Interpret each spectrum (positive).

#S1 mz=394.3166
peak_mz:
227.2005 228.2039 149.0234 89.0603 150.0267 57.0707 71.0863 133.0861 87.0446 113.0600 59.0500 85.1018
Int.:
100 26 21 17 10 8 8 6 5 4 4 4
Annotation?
Small ions: 89.0603 C4H9O2+, 71.0863 C5H11+, 57.0707 C4H9+. Often a marker: 89.0603 (polyethylene glycol unit); isomers are possible. Observed at 30.7 min.

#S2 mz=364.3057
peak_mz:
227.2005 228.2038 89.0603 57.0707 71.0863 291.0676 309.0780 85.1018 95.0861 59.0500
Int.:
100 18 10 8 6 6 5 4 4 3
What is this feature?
Small ions: 89.0603 C4H9O2+, 71.0863 C5H11+, 57.0707 C4H9+. Observed at 30.7 min.

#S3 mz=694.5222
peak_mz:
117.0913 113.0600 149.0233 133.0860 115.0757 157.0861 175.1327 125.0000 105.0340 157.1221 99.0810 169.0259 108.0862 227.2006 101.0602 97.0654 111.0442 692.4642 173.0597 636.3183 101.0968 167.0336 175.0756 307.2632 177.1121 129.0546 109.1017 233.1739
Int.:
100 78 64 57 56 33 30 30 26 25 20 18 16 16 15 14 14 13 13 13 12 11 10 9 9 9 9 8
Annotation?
Small ions: 117.0913 C6H13O2+, 115.0757 C6H11O2+, 113.0600 C6H9O2+, 111.0442 C6H7O2+, 109.1017 C8H13+, 101.0968 C6H13O+, 101.0602 C5H9O2+, 99.0810 C6H11O+, 97.0654 C6H9O+. Observed at 30.8 min.

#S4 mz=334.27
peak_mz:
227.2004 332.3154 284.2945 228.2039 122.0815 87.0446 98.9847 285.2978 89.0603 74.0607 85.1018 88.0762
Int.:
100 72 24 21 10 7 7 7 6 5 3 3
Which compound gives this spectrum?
Small ions: 122.0815 C4H12NO3+, 89.0603 C4H9O2+, 87.0446 C4H7O2+, 74.0607 C3H8NO+. Observed at 30.8 min.

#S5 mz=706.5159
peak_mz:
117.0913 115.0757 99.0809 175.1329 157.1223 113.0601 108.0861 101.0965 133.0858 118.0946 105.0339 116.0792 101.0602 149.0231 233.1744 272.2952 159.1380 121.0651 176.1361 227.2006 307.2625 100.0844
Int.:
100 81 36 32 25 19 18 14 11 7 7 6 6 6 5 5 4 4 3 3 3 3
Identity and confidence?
Small ions: 117.0913 C6H13O2+, 115.0757 C6H11O2+, 113.0601 C6H9O2+, 101.0965 C6H13O+, 101.0602 C5H9O2+, 99.0809 C6H11O+. Observed at 30.8 min.

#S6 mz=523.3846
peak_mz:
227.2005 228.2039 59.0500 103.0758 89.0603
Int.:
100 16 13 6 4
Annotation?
Small ions: 103.0758 C5H11O2+, 59.0500 C3H7O+. Observed at 30.8 min.

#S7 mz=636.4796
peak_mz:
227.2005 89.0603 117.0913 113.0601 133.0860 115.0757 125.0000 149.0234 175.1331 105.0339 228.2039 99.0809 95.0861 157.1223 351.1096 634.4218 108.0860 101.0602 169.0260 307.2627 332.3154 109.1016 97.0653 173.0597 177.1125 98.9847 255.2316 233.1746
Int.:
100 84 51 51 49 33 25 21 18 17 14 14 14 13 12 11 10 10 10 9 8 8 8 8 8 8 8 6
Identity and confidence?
Small ions: 117.0913 C6H13O2+, 115.0757 C6H11O2+, 113.0601 C6H9O2+, 109.1016 C8H13+, 101.0602 C5H9O2+, 99.0809 C6H11O+, 97.0653 C6H9O+, 95.0861 C7H11+, 89.0603 C4H9O2+. Often a marker: 89.0603 (polyethylene glycol unit); isomers are possible. Observed at 30.8 min.

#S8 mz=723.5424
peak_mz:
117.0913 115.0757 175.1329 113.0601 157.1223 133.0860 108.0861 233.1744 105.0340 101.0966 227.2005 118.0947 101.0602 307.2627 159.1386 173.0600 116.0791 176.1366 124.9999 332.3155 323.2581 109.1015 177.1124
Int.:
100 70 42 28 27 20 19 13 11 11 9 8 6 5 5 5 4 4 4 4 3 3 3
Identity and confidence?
Small ions: 117.0913 C6H13O2+, 115.0757 C6H11O2+, 113.0601 C6H9O2+, 101.0966 C6H13O+, 101.0602 C5H9O2+. Observed at 30.8 min.

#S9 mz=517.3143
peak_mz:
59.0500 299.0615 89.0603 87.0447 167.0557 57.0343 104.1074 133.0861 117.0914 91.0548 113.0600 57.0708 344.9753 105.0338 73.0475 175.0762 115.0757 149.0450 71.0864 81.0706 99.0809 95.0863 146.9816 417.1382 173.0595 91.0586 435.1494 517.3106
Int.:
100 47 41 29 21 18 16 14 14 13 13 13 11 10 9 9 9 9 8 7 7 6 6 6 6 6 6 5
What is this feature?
Small ions: 117.0914 C6H13O2+, 115.0757 C6H11O2+, 113.0600 C6H9O2+, 104.1074 C5H14NO+, 99.0809 C6H11O+, 95.0863 C7H11+, 91.0548 C7H7+, 89.0603 C4H9O2+, 87.0447 C4H7O2+, 81.0706 C6H9+, 71.0864 C5H11+, 59.0500 C3H7O+, 57.0708 C4H9+, 57.0343 C3H5O+. Often a marker: 104.1074 (choline), 89.0603 (polyethylene glycol unit); isomers are possible. Observed at 30.8 min.

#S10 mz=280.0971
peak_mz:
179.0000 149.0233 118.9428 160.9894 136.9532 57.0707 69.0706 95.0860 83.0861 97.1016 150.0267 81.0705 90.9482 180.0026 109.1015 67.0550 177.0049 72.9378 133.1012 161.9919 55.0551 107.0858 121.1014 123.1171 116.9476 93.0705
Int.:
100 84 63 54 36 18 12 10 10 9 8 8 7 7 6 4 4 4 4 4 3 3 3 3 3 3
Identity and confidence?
Small ions: 97.1016 C7H13+, 95.0860 C7H11+, 83.0861 C6H11+, 81.0705 C6H9+, 69.0706 C5H9+, 57.0707 C4H9+. Observed at 30.8 min.

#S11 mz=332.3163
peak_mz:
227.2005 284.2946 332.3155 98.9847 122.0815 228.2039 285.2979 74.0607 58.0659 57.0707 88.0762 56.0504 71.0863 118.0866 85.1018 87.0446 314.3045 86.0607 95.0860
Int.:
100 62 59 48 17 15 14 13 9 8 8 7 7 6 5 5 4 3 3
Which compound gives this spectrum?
Small ions: 122.0815 C4H12NO3+, 118.0866 C5H12NO2+, 88.0762 C4H10NO+, 74.0607 C3H8NO+, 71.0863 C5H11+, 58.0659 C3H8N+, 57.0707 C4H9+. Observed at 30.8 min.

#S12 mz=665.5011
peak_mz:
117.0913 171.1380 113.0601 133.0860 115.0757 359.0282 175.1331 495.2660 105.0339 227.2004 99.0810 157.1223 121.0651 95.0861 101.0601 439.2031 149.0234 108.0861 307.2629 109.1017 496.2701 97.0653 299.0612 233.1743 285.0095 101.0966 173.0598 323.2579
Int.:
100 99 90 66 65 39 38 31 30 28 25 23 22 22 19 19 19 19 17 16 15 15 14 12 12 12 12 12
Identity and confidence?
Small ions: 121.0651 C8H9O+, 117.0913 C6H13O2+, 115.0757 C6H11O2+, 113.0601 C6H9O2+, 109.1017 C8H13+, 101.0966 C6H13O+, 101.0601 C5H9O2+, 99.0810 C6H11O+, 97.0653 C6H9O+, 95.0861 C7H11+. Observed at 30.8 min.

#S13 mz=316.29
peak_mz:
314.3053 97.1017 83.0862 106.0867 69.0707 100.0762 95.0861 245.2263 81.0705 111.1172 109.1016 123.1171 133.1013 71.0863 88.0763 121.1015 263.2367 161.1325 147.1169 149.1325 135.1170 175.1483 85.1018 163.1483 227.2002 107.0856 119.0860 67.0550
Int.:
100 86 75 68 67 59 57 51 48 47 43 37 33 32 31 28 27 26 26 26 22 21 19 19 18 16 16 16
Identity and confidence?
Small ions: 111.1172 C8H15+, 109.1016 C8H13+, 107.0856 C8H11+, 106.0867 C4H12NO2+, 100.0762 C5H10NO+, 97.1017 C7H13+, 95.0861 C7H11+, 88.0763 C4H10NO+, 85.1018 C6H13+, 83.0862 C6H11+, 81.0705 C6H9+, 71.0863 C5H11+, 69.0707 C5H9+, 67.0550 C5H7+. Observed at 30.8 min.

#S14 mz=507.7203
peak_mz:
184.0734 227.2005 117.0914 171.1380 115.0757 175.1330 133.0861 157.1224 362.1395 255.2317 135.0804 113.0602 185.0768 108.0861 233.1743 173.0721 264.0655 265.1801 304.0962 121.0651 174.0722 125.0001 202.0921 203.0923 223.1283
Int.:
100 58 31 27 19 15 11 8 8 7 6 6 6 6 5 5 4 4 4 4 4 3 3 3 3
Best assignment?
Small ions: 117.0914 C6H13O2+, 115.0757 C6H11O2+, 113.0602 C6H9O2+. Observed at 30.8 min.

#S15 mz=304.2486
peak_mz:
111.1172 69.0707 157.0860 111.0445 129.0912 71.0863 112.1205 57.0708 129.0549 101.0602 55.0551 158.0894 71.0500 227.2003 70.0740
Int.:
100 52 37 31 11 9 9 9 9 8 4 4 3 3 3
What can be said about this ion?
Small ions: 129.0912 C7H13O2+, 111.1172 C8H15+, 101.0602 C5H9O2+, 71.0863 C5H11+, 69.0707 C5H9+, 57.0708 C4H9+. Observed at 30.8 min.

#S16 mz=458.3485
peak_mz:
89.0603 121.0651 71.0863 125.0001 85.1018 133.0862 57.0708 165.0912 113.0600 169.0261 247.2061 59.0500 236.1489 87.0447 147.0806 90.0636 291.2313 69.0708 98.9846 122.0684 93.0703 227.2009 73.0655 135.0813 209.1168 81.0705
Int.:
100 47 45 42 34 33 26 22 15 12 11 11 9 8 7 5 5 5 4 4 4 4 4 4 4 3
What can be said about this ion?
Small ions: 121.0651 C8H9O+, 113.0600 C6H9O2+, 89.0603 C4H9O2+, 87.0447 C4H7O2+, 85.1018 C6H13+, 71.0863 C5H11+, 69.0708 C5H9+, 59.0500 C3H7O+, 57.0708 C4H9+. Often a marker: 89.0603 (polyethylene glycol unit); isomers are possible. Observed at 30.8 min.

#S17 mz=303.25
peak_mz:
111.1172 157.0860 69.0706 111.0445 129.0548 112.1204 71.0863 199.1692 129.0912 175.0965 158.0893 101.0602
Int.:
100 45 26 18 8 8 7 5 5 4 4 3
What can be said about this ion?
Small ions: 71.0863 C5H11+, 69.0706 C5H9+. Observed at 30.8 min.

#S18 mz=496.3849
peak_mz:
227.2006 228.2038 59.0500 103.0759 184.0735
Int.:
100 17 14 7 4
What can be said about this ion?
Small ions: 103.0759 C5H11O2+, 59.0500 C3H7O+. Observed at 30.9 min.

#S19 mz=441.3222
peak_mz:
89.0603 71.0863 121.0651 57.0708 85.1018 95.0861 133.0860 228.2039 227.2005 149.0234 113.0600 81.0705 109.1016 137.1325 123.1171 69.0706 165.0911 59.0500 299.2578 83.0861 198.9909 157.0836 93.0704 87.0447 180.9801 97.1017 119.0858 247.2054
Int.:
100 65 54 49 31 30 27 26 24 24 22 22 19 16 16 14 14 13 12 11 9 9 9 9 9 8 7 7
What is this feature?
Small ions: 123.1171 C9H15+, 121.0651 C8H9O+, 119.0858 C9H11+, 113.0600 C6H9O2+, 109.1016 C8H13+, 97.1017 C7H13+, 95.0861 C7H11+, 93.0704 C7H9+, 89.0603 C4H9O2+, 87.0447 C4H7O2+, 85.1018 C6H13+, 83.0861 C6H11+, 81.0705 C6H9+, 71.0863 C5H11+, 69.0706 C5H9+, 59.0500 C3H7O+, 57.0708 C4H9+. Often a marker: 89.0603 (polyethylene glycol unit); isomers are possible. Observed at 30.9 min.

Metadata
Sample origin: Theonella swinhoei
Instrument: Q Exactive
Preparation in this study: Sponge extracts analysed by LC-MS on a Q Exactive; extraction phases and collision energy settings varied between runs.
Dataset: Theonella swinhoei (white chemotype)
